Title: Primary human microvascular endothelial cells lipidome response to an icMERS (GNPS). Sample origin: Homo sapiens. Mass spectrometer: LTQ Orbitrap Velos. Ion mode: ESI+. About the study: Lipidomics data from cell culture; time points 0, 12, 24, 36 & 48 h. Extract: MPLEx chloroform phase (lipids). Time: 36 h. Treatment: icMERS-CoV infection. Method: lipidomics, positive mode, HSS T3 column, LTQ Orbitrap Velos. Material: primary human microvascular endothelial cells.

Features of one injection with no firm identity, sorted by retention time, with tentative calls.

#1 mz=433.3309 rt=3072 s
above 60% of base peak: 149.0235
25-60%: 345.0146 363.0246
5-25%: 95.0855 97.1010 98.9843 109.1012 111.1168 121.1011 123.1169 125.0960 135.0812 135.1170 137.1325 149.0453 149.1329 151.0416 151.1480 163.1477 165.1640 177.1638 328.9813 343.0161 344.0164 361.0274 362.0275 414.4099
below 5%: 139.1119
Ion formula probably C27H45O4+. (p = 0.59).
Peak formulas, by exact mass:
177.1638 C13H21+
165.1640 C12H21+
163.1477 C12H19+
151.1480 C11H19+
149.1329 C11H17+
149.0235 C8H5O3+
139.1119 C9H15O+
137.1325 C10H17+
135.1170 C10H15+
135.0812 C9H11O+
125.0960 C8H13O+
123.1169 C9H15+
121.1011 C9H13+
111.1168 C8H15+
109.1012 C8H13+
97.1010 C7H13+
95.0855 C7H11+

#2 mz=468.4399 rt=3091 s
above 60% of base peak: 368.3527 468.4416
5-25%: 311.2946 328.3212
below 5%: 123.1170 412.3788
[M+H]+ of C29H57NO3; a weak lead is CCCCCCCCCCCCCCCCCC(=O)OCCN1C(C)(C)CC(O)CC1(C)C or something close to it. (p = 0.52).
Peak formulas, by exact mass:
468.4416 precursor
412.3788 C25H50NO3+
368.3527 C23H46NO2+
328.3212 C20H42NO2+
311.2946 C20H39O2+
Possible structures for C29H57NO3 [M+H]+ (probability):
CCCCCCCCCCCCCCCCCC(=O)OCCN1C(C)(C)CC(O)CC1(C)C 40%
other 60%

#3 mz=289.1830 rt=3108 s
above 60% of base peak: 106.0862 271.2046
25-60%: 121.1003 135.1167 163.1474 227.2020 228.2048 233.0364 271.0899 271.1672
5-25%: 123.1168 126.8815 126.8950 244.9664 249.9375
Low-mass fragments fit 123.1168 C9H15+, 106.0862 C4H12NO2+.

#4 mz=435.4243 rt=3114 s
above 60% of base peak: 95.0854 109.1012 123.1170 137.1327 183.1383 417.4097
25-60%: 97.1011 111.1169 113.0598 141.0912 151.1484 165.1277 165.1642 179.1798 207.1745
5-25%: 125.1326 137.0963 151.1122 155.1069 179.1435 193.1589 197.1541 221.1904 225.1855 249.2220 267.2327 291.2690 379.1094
Low-mass fragments fit 165.1642 C12H21+, 165.1277 C11H17O+, 155.1069 C9H15O2+, 151.1484 C11H19+, 151.1122 C10H15O+, 141.0912 C8H13O2+, 137.1327 C10H17+, 137.0963 C9H13O+, 125.1326 C9H17+, 123.1170 C9H15+, 113.0598 C6H9O2+, 111.1169 C8H15+, 109.1012 C8H13+, 97.1011 C7H13+, 95.0854 C7H11+.

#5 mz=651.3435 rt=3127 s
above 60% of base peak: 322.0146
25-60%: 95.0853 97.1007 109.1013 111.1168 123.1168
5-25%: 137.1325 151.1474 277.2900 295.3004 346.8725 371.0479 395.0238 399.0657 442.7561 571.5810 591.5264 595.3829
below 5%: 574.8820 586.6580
Low-mass fragments fit 137.1325 C10H17+, 123.1168 C9H15+, 111.1168 C8H15+, 109.1013 C8H13+, 97.1007 C7H13+, 95.0853 C7H11+.

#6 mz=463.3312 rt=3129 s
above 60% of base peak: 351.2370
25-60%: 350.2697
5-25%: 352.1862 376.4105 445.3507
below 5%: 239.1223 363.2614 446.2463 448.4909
The ion is C30H43N2O2+. This scan alone may not settle the call.

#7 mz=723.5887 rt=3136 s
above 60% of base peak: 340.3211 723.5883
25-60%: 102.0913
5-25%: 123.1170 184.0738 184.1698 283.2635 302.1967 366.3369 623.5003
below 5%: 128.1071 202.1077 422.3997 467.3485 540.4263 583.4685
Ion formula probably C42H79N2O7+. (p = 0.62).
Peak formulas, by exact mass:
723.5883 precursor
623.5003 C36H67N2O6+
540.4263 C31H58NO6+
366.3369 C23H44NO2+
340.3211 C21H42NO2+
302.1967 C15H28NO5+
283.2635 C18H35O2+
184.1698 C11H22NO+
123.1170 C9H15+
102.0913 C5H12NO+

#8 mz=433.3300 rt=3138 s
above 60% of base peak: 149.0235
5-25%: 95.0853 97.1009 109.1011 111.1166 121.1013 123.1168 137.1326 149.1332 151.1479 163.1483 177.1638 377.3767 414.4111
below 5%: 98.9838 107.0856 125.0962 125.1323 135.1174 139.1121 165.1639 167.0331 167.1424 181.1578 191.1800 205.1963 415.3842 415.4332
Likely formula C27H44O4 ([M+H]+, ion C27H45O4+). Likely class: Benzene and substituted derivatives. (p = 0.83).
Peak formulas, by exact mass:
177.1638 C13H21+
163.1483 C12H19+
151.1479 C11H19+
149.1332 C11H17+
149.0235 C8H5O3+
137.1326 C10H17+
135.1174 C10H15+
125.0962 C8H13O+
123.1168 C9H15+
121.1013 C9H13+
111.1166 C8H15+
109.1011 C8H13+
107.0856 C8H11+
97.1009 C7H13+
95.0853 C7H11+
